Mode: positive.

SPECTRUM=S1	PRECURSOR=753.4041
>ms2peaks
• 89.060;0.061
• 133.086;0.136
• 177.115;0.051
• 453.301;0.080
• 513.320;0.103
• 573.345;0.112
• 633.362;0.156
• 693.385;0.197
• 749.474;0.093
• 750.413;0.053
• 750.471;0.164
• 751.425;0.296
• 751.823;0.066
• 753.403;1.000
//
Neutral losses: C2H4O2 to 693.385. Low-mass fragments fit 89.060 C4H9O2+. No formula scored well. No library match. Retention time: 6.7 min.

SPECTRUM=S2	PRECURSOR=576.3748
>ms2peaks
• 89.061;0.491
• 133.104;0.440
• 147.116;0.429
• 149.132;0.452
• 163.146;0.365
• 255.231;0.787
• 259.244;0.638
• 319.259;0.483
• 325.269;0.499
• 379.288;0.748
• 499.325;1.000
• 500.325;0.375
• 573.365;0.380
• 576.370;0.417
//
Tentative composition C29H54NO10+. Retention time: 6.7 min.

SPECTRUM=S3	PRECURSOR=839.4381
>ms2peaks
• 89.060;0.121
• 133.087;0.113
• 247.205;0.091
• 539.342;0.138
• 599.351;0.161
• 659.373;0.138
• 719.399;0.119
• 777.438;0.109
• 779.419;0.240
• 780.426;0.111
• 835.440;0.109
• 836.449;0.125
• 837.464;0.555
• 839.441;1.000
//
Tentative composition C41H68NaO16+. This scan alone may not settle the call. Retention time: 6.7 min.
Peak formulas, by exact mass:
  839.441 = C41H68NaO16+ (precursor)
  777.438 = C40H66NaO13+ (loss of CH2O3)
  659.373 = C35H56NaO10+ (loss of C6H12O6)
  599.351 = C33H52NaO8+
  539.342 = C26H51O11+
  247.205 = C17H27O+
  89.060 = C4H9O2+

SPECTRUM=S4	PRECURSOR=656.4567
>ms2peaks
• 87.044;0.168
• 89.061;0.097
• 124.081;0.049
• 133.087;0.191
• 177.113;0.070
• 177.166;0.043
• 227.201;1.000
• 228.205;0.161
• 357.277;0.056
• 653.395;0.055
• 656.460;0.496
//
Tentatively CCCCCCCCCCCC(=O)OCCOCCOCCOCCOCCOCCOCCOCCOCCOC(C)=O or a related isomer (C32H62O12, [M+NH4]+). Class: Fatty Acyls. This scan alone may not settle the call. Retention time: 6.8 min.
Ranked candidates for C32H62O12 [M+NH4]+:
  66% CCCCCCCCCCCC(=O)OCCOCCOCCOCCOCCOCCOCCOCCOCCOC(C)=O
  34% something else
Peak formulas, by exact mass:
  656.460 = C32H66NO12+ (precursor)
  357.277 = C24H37O2+
  227.201 = C14H27O2+
  87.044 = C4H7O2+

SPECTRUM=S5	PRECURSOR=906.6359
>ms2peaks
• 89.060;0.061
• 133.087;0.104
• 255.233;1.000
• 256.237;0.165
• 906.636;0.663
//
[M+NH4]+ of C44H88O17; probably CCCCCCCCCCCCCC(=O)OCCOCCOCCOCCOCCOCCOCCOCCOCCOCCOCCOCCOCCOCCOCCO or a near isomer. Class: Fatty Acyls. Retention time: 6.8 min.
Ranked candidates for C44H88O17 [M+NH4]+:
  78% CCCCCCCCCCCCCC(=O)OCCOCCOCCOCCOCCOCCOCCOCCOCCOCCOCCOCCOCCOCCOCCO
  22% something else
Peak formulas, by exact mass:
  906.636 = C44H92NO17+ (precursor)
  255.233 = C16H31O2+
  89.060 = C4H9O2+

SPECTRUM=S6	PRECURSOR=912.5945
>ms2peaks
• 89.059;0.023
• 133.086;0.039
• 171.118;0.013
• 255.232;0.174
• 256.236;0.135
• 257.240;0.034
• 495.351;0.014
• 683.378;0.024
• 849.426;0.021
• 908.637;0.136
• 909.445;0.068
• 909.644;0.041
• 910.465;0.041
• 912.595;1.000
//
Low-mass fragments fit 89.059 C4H9O2+. No formula scored well. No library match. Retention time: 6.8 min.

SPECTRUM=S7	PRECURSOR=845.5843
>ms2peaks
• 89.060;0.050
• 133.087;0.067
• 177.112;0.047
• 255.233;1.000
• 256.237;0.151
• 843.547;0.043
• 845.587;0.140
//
Tentative composition C42H85O16+. Another ion of the same compound would help confirm this. Retention time: 6.8 min.

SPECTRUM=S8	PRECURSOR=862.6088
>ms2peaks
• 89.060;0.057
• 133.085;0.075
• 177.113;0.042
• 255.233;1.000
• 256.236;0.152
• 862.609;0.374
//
[M+NH4]+ of C42H84O16; probably CCCCCCCCCCCCCC(=O)OCCOCCOCCOCCOCCOCCOCCOCCOCCOCCOCCOCCOCCOCCO or a near isomer. Class: Fatty Acyls. Retention time: 6.8 min.
Ranked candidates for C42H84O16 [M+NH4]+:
  78% CCCCCCCCCCCCCC(=O)OCCOCCOCCOCCOCCOCCOCCOCCOCCOCCOCCOCCOCCOCCO
  22% something else
Peak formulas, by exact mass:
  862.609 = C42H88NO16+ (precursor)
  255.233 = C16H31O2+
  89.060 = C4H9O2+

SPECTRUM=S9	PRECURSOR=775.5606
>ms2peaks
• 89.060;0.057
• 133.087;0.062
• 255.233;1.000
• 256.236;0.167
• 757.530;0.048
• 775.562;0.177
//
Tentative composition C39H81O14+. What was isolated is the M+2 isotope of that ion. Retention time: 6.8 min.

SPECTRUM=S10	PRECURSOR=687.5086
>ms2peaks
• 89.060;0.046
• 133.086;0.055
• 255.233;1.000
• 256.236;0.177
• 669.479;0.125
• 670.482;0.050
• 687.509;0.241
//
Ion C35H73O12+, likely [M+H]+ of C35H72O12; structure open. Class: Organooxygen compounds. What was isolated is the M+2 isotope of that ion. Retention time: 6.9 min.

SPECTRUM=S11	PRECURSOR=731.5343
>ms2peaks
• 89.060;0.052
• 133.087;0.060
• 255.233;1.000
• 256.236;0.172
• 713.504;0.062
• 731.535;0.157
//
Low-mass fragments fit 89.060 C4H9O2+. No formula scored well. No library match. Retention time: 6.9 min.

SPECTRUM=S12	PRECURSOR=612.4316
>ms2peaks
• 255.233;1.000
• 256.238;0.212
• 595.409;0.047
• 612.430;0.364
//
Ion C30H62NO11+, likely [M+NH4]+ of C30H58O11; structure open. Retention time: 6.9 min.
Ranked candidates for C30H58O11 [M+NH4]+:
  20% CCCCCCCCCCCCCC(=O)OCCOCCOCCOCCOCCOCCOCCOCC(=O)O (in silico)
  80% something else
Peak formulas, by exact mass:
  612.430 = C30H62NO11+ (precursor)
  255.233 = C16H31O2+

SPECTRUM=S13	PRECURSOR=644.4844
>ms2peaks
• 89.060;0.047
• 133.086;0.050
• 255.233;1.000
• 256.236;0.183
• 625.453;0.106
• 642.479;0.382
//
Tentative composition C34H71KNO7+. Another ion of the same compound would help confirm this. Retention time: 6.9 min.
Peak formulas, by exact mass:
  255.233 = C16H31O2+

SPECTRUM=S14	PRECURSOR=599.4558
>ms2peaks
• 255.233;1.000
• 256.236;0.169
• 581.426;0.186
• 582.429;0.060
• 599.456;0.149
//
Tentative composition C31H65O10+. What was isolated is the M+2 isotope of that ion. Retention time: 6.9 min.

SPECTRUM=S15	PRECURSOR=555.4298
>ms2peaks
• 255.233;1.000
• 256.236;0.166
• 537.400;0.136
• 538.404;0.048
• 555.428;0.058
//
Ion C29H61O9+, likely [M+H]+ of C29H60O9; structure open. What was isolated is the M+2 isotope of that ion. Retention time: 6.9 min.

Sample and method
Organism: Homo sapiens
MS platform: maXis impact HD
Material: stool (fecal swab)
Extract: 90% ethanol-water
Method: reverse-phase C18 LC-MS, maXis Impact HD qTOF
Study: American Gut Phase 1 - Metabolomics
